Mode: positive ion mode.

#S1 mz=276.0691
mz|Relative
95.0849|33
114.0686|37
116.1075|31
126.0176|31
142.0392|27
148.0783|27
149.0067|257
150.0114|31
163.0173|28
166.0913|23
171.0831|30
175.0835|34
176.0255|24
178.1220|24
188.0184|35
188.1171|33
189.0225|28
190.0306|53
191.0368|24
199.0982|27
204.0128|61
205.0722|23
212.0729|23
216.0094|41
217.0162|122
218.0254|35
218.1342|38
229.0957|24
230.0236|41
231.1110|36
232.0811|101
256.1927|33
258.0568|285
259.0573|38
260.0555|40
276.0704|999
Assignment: By mass alone: 95.0849 C7H11+. No formula scored well. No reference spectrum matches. tR 67 s.

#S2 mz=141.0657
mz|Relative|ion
81.0448|703|C4H5N2+ (C2H4O2 lost)
82.0512|84|
92.0379|18|
93.0451|216|C5H5N2+ (CH4O2 lost)
95.0602|999|C5H7N2+ (CH2O2 lost)
95.0863|22|
96.0634|148|
110.0836|21|
113.0289|14|
121.0381|137|
122.0436|20|
123.0546|281|C6H7N2O+ (H2O lost)
124.0523|38|
139.0498|16|
141.0674|18|
Assignment: Tentatively imidazole propionate, O=C(O)CCc1c[nH]cn1 (C6H8N2O2, [M+H]+). Estimated probability 0.69. tR 17 s.
Ranked candidates for C6H8N2O2 [M+H]+: imidazole propionate, O=C(O)CCc1c[nH]cn1 (69%); not listed (31%)

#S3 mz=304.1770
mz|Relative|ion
80.0470|22|
86.1064|21|
91.0538|61|C7H7+
98.0593|139|C5H8NO+
99.0704|28|
102.0914|49|C5H12NO+
116.0735|26|
120.0804|128|C8H10N+
125.0073|21|
130.0668|24|
132.0783|38|
133.0692|32|
142.0309|23|
147.0901|42|
158.0909|21|
159.0942|51|
170.0989|22|
172.0806|25|
172.1120|151|C12H14N+
173.0920|31|
175.0838|104|
176.0890|31|
199.0207|30|
199.1224|55|C13H15N2+
200.1080|291|
201.1093|112|
209.9352|21|
217.1332|477|C13H17N2O+ (C2H5N3O lost)
218.1337|73|
230.0846|20|
244.1467|69|
245.1285|999|C14H17N2O2+ (CH5N3 lost)
246.1321|103|
259.1559|22|
287.1534|21|
304.1744|48|C15H22N5O2+ (precursor)
Assignment: [M+H]+ of C15H21N5O2; probably N=C(N)NCCCC1NC(=O)C(Cc2ccccc2)NC1=O or a near isomer. Estimated probability 0.77. tR 44 s.
Ranked candidates for C15H21N5O2 [M+H]+: N=C(N)NCCCC1NC(=O)C(Cc2ccccc2)NC1=O (77%); not listed (23%)

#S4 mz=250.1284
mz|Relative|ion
81.0706|80|C6H9+
100.0726|89|
110.0342|110|
112.0197|72|
116.0129|82|
116.9996|74|
118.1146|76|
121.0544|139|
123.0852|76|
124.0786|238|
128.0508|75|
130.0341|75|
131.0587|275|
132.1026|93|C6H14NO2+
136.0600|314|C4H10NO4+
137.0446|557|C4H9O5+
138.0544|99|C7H8NO2+
138.1262|81|
144.0633|104|
148.0642|201|
153.0396|134|C4H9O6+ (C6H11N lost)
154.0213|108|
162.0770|440|
168.1022|530|C9H14NO2+ (CH6O4 lost)
186.1129|999|C9H16NO3+ (CH2O2 + H2O lost)
187.1134|245|
188.0590|269|
188.1158|92|
191.0622|85|
192.0519|81|
204.1199|168|
205.1426|79|
207.1493|85|
214.1159|105|
232.1119|82|
234.0678|84|
Assignment: Likely formula C10H19NO6 ([M+H]+, ion C10H20NO6+). Estimated probability 0.78. tR 21 s.
Ranked candidates for C10H19NO6 [M+H]+: Conagenin, CC(O)C(C)C(O)C(=O)NC(C)(CO)C(=O)O (34%); CC(C)CC(CO)NC(=O)C(O)C(O)C(=O)O (3%); not listed (63%)

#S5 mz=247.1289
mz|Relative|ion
84.0412|117|
89.1135|62|
96.0459|310|
97.9895|63|
98.0635|99|
99.0681|68|
102.0542|70|C4H8NO2+
114.0528|81|
118.0847|125|
120.0450|85|C7H6NO+
121.0783|83|
126.0530|233|
129.0784|61|
130.0510|72|
131.0534|61|
132.0649|72|C5H10NO3+
136.9288|120|
137.1063|101|C8H13N2+
138.0525|247|
144.0499|86|
144.0656|82|C6H10NO3+
152.0817|83|
152.9873|61|
156.0969|114|
166.0849|74|
172.0200|57|
174.0928|63|
182.1134|83|
184.0972|999|C9H14NO3+ (CH5NO2 lost)
185.0995|129|
195.0398|61|
203.0884|60|
203.1266|62|
230.1021|157|C10H16NO5+ (NH3 lost)
230.1283|87|
231.1070|71|
Assignment: Likely formula C10H18N2O5 ([M+H]+, ion C10H19N2O5+). Estimated probability 0.80. tR 27 s.
Ranked candidates for C10H18N2O5 [M+H]+: gamma-glutamylvaline, CC(C)C(NC(=O)CCC(N)C(=O)O)C(=O)O (40%); 2-amino-5-[[(1S)-1-carboxybutyl]amino]-5-oxopentanoic acid, CCCC(NC(=O)CCC(N)C(=O)O)C(=O)O (8%); 2,6-diamino-3-methyl-5-oxononanedioic acid, CC(CC(=O)C(N)CCC(=O)O)C(N)C(=O)O (5%); not listed (47%)

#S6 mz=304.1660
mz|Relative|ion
98.0614|38|
112.0416|34|
117.0601|34|
117.0741|97|
130.0640|120|C9H8N+
132.0798|392|C9H10N+
137.0768|32|
142.0321|101|
142.0631|174|
143.0387|41|
143.0718|36|
144.0833|133|
145.0845|33|
146.0605|489|C9H8NO+
147.0589|56|
152.0232|35|
158.0089|35|
158.0674|48|
159.0912|448|C10H11N2+
160.0751|83|C10H10NO+
160.0968|58|
170.0614|168|
171.0637|35|
174.0971|32|
180.0527|39|
182.0820|37|
188.0704|999|C11H10NO2+
189.0732|82|
191.1506|40|
195.1080|35|
205.0933|57|
212.0620|32|
220.0810|33|
230.0682|35|
248.0706|44|
259.1488|33|
Assignment: Tentatively tryptophylvaline, CC(C)C(NC(=O)C(N)Cc1c[nH]c2ccccc12)C(=O)O or a related isomer (C16H21N3O3, [M+H]+). A better scan would help confirm this. Estimated probability 0.65. tR 146 s.
Ranked candidates for C16H21N3O3 [M+H]+: tryptophylvaline, CC(C)C(NC(=O)C(N)Cc1c[nH]c2ccccc12)C(=O)O (65%); not listed (35%)

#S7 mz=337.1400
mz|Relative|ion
86.0979|57|
118.0651|178|C8H8N+
120.0809|174|C8H10N+
130.0651|141|C9H8N+
132.0806|353|C9H10N+
142.0484|280|
143.0691|113|C7H11O3+
144.0805|229|C10H10N+
146.0585|999|
152.0305|60|
154.0505|59|C7H8NO3+
156.0800|188|C11H10N+
157.0816|141|
158.0962|76|C11H12N+
168.0789|153|
170.0609|171|
170.0938|92|
174.0627|62|
183.0920|303|C12H11N2+
186.0881|67|
188.0695|943|C11H10NO2+
189.0753|99|
196.0699|73|
198.0576|133|
198.0879|66|
200.1061|72|C13H14NO+
202.0866|92|C12H12NO2+
210.0909|210|C14H12NO+
214.0889|57|
226.0923|61|
228.0993|189|C11H16O5+•
229.0994|125|
246.1142|138|
266.0832|75|
273.1187|71|
302.1071|193|
Assignment: Likely formula C16H20N2O6 ([M+H]+, ion C16H21N2O6+). Estimated probability 0.96. tR 53 s.
Ranked candidates for C16H20N2O6 [M+H]+: NC(Cc1cn(C2OCC(O)C(O)C2O)c2ccccc12)C(=O)O (11%); NC(Cc1cn(C2OC(CO)C(O)C2O)c2ccccc12)C(=O)O (in silico) (9%); O=C(O)C1Cc2c([nH]c3ccccc23)C(C(O)C(O)C(O)CO)N1 (8%); NC(Cc1c(C2OCC(O)C(O)C2O)[nH]c2ccccc12)C(=O)O (7%); not listed (65%)

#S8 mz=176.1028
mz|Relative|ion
83.0614|129|
84.0449|324|C4H6NO+ (C2H8N2O2 lost)
86.0600|105|C4H8NO+ (C2H6N2O2 lost)
94.0255|40|
96.0462|135|
97.0326|98|
98.0310|52|
98.0571|99|
102.0973|51|
110.0656|43|
110.0936|46|
111.0512|51|
112.0763|46|
113.0702|999|C5H9N2O+ (CH5NO2 lost)
114.0546|329|C5H8NO2+ (CH6N2O lost)
114.0734|76|
116.0697|171|C5H10NO2+ from *CCCC(N)C(=O)O
130.0494|109|C5H8NO3+ (CH6N2 lost)
156.9708|40|
157.0619|44|
159.0763|99|C6H11N2O3+ (NH3 lost)
159.0941|54|
Assignment: [M+H]+ of C6H13N3O3, probably Citrulline, NC(=O)NCCCC(N)C(=O)O. Estimated probability 0.85. tR 17 s.
Ranked candidates for C6H13N3O3 [M+H]+: Citrulline, NC(=O)NCCCC(N)C(=O)O (85%); not listed (15%)

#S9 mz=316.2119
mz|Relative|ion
101.0240|57|C4H5O3+
102.0916|999|C5H12NO+
103.0928|56|
104.0988|64|
105.0338|64|C7H5O+
109.0394|70|
115.0391|129|C5H7O3+
123.1144|98|
128.1072|62|C7H14NO+
131.0864|77|
148.1264|67|
149.0585|266|
159.1171|64|C12H15+
167.9244|66|
184.9756|58|
186.0815|65|
190.9614|87|
193.0268|58|
200.9686|67|
212.9534|50|
220.0154|61|
236.1258|49|
275.1747|47|
Assignment: Likely formula C16H29NO5 ([M+H]+, ion C16H30NO5+). A better scan would help confirm this. Estimated probability 0.85. tR 128 s.
Ranked candidates for C16H29NO5 [M+H]+: COC(=O)CCC(=O)OCCN1C(C)(C)CC(O)CC1(C)C (9%); CC1(C)CC(OC(=O)CCCC(=O)O)CC(C)(C)N1CCO (in silico) (3%); not listed (88%)

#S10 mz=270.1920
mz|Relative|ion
85.0380|58|
95.0885|59|
96.0794|63|
98.0636|151|
99.0441|65|C5H7O2+
101.0681|99|
110.0729|85|
113.1017|66|
138.1263|56|
141.0992|178|
142.1091|60|C5H12N5+
147.0920|137|C9H11N2+
149.0889|59|
151.0403|76|
153.0564|58|
161.1126|92|
166.1196|197|
171.1094|62|
176.0176|61|
177.1159|75|
179.0850|57|
180.0072|56|
183.1481|916|C10H19N2O+ (C2H5N3O lost)
184.1540|217|
185.1569|56|
193.1003|71|
206.0245|63|
211.1448|999|C11H19N2O2+ (CH5N3 lost)
212.1519|106|
213.1998|66|
220.9605|62|
223.1057|56|
228.1509|71|
234.1044|60|
253.1706|71|
270.1941|155|C12H24N5O2+ (precursor)
Assignment: Tentatively cyclo(L-Leu-Arg), CC(C)CC1NC(=O)C(CCCNC(=N)N)NC1=O or a related isomer (C12H23N5O2, [M+H]+). Estimated probability 0.50. tR 46 s.
Ranked candidates for C12H23N5O2 [M+H]+: cyclo(L-Leu-Arg), CC(C)CC1NC(=O)C(CCCNC(=N)N)NC1=O (40%); CCC(C)C1NC(=O)C(CCCNC(=N)N)NC1=O (in silico) (6%); not listed (54%)

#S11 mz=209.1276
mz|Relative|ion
84.9632|31|
105.0468|45|
108.0794|32|
110.0331|36|
115.9688|51|
116.0514|53|
121.0872|30|
123.0871|39|
136.9366|35|
137.0440|175|
138.0451|35|
139.0531|36|
139.0771|48|
149.0754|35|
149.1077|999|C9H13N2+ (C2H4O2 lost)
150.1097|94|
163.1200|51|
170.9238|34|
176.0748|38|
179.0322|32|
183.0229|31|
188.1139|34|
188.9184|35|
190.9576|52|
191.1187|166|
192.1253|30|
202.0938|31|
206.9363|41|
209.1250|86|
Assignment: The ion is C11H17N2O2+. A better scan would help confirm this. Estimated probability 0.97. tR 37 s.

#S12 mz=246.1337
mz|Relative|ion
84.0443|157|C4H6NO+
85.0345|44|
95.0696|56|
96.0839|53|
101.0588|43|C5H9O2+
108.0465|45|
110.0610|94|
111.0429|48|C6H7O2+
113.0457|47|
120.0795|42|
126.9859|47|
128.0683|78|
130.0551|44|
132.0631|135|
132.0850|44|
136.1095|71|
138.0926|81|
139.0920|46|
144.0579|44|
154.0798|67|
156.0996|50|
157.0571|43|
163.0517|42|
164.1076|52|C10H14NO+ (CH6O4 lost)
164.9983|46|
165.0782|44|
167.0268|43|
182.1177|153|C10H16NO2+ (CH2O2 + H2O lost)
183.1108|77|
184.0959|999|C9H14NO3+ (C2H6O2 lost)
199.1464|49|
200.1269|156|C10H18NO3+ (CH2O2 lost)
201.1327|72|
210.1223|50|
214.9355|47|
228.1262|64|
Assignment: Likely formula C11H19NO5 ([M+H]+, ion C11H20NO5+). Likely class: Carboxylic acids and derivatives. Estimated probability 0.80. tR 25 s.

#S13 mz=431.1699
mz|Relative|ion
110.0620|75|
116.0668|116|
121.0386|60|C6H5N2O+
144.0803|63|C10H10N+
146.0602|72|C9H8NO+
157.0968|51|C7H13N2O2+
170.0589|75|C11H8NO+
173.1491|51|
182.0571|50|C10H9NNaO+
184.0779|62|
184.1050|66|C6H15N3NaO2+
185.0036|54|
188.0716|289|
189.0732|84|
193.0953|70|C8H14N2NaO2+
204.0169|51|
210.0553|117|C13H8NO2+
213.0881|58|C12H14NaO2+
215.0928|54|C11H11N4O+
224.0645|83|C7H11N3NaO4+
227.0277|49|
227.0815|999|C13H11N2O2+
228.0811|74|C17H10N+
243.0073|65|
243.1260|51|
249.0621|66|
251.0677|49|C14H12NaO3+
260.1068|67|C18H14NO+
265.0653|52|
266.9891|74|
279.0791|96|
287.0694|61|C19H11O3+
323.1807|54|
353.0858|63|
428.1794|72|
429.2296|51|
Assignment: Best ion formula, uncertain: C22H24N4NaO4+. Another ion of the same compound would help confirm this. Estimated probability 0.63. tR 53 s.

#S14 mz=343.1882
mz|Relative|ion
97.0775|31|
98.0589|30|
100.0816|32|
105.0312|54|
112.0876|64|C5H10N3+
113.0742|59|
125.0734|81|
127.0491|27|
130.0640|999|C9H8N+
130.1342|31|
131.0667|53|
132.0806|87|C9H10N+
152.0829|32|
153.0644|215|C5H7N5O+•
154.0956|35|
155.0823|685|C7H11N2O2+
156.0836|50|
157.0762|163|C10H9N2+
159.0903|79|
167.0857|32|
170.0612|269|
171.0632|38|
184.0854|26|
197.0754|34|
197.1096|59|
208.0985|29|
212.1043|88|
239.1164|110|C13H13N5+•
252.0863|32|
256.1483|59|
284.1388|945|C16H18N3O2+ (CH5N3 lost)
285.1413|222|
299.1702|31|
306.0447|30|
326.1565|64|
343.1869|144|C17H23N6O2+ (precursor)
Assignment: Likely formula C17H22N6O2 ([M+H]+, ion C17H23N6O2+). A better scan would help confirm this. Estimated probability 0.71. tR 59 s.

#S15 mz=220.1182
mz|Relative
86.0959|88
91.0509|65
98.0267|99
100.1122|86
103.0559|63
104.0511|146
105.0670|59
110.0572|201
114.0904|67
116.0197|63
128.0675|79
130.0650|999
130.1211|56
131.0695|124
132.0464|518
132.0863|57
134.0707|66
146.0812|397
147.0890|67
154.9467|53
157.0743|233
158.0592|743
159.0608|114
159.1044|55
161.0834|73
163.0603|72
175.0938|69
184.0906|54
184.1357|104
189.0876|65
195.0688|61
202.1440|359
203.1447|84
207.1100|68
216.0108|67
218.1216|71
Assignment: Best ion formula, uncertain: C9H18NO5+. Some main peaks are unassigned, so the spectrum may be mixed. tR 31 s.

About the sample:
Source: Mus musculus
Acquired on: impact
Study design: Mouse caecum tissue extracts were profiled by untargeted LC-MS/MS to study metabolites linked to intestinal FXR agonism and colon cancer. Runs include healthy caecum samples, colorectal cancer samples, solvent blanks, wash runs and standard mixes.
Material: caecum tissue
Extract: methanol-water (1:1)
Health: healthy
Method: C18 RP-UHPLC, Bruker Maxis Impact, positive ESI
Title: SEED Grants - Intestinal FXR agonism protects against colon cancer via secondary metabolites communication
